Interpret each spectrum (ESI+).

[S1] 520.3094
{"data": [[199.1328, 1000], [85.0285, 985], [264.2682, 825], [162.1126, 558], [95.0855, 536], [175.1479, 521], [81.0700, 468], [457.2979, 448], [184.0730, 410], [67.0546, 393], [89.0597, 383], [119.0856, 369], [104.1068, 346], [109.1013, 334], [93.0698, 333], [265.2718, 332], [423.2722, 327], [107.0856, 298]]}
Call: Low-mass fragments fit 162.1126 C7H16NO3+, 119.0856 C9H11+, 109.1013 C8H13+, 107.0856 C8H11+, 104.1068 C5H14NO+, 95.0855 C7H11+, 93.0698 C7H9+, 89.0597 C4H9O2+, 85.0285 C4H5O2+, 81.0700 C6H9+, 67.0546 C5H7+. Formula candidates: C25H46NO10+ 0.13. It comes off at 5.8 min.

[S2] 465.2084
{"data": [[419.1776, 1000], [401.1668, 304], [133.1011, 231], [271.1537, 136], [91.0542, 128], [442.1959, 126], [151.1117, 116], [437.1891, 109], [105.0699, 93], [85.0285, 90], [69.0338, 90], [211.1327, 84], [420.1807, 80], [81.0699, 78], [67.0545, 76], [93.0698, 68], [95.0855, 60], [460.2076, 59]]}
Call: Low-mass fragments fit 151.1117 C10H15O+, 105.0699 C8H9+, 95.0855 C7H11+, 93.0698 C7H9+, 91.0542 C7H7+, 85.0285 C4H5O2+, 81.0699 C6H9+, 69.0338 C4H5O+, 67.0545 C5H7+. Formula candidates: C19H33N2O11+ 0.15. It comes off at 5.7 min.

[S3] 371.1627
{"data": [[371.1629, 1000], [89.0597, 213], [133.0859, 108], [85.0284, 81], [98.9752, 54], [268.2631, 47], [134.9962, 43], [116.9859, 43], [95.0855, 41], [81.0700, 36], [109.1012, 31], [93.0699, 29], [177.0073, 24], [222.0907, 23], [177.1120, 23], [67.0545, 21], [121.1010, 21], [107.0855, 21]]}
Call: Low-mass fragments fit 121.1010 C9H13+, 109.1012 C8H13+, 107.0855 C8H11+, 95.0855 C7H11+, 93.0699 C7H9+, 89.0597 C4H9O2+, 85.0284 C4H5O2+, 81.0700 C6H9+, 67.0545 C5H7+. It comes off at 5.8 min.

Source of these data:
Organism: Homo sapiens
Acquired on: Q Exactive
Study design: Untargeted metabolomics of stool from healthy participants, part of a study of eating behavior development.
Material: stool
Extract: ethanol-water (9:1)
Method: C18 RP-UHPLC, Q Exactive, positive mode
Clinical group: healthy
Data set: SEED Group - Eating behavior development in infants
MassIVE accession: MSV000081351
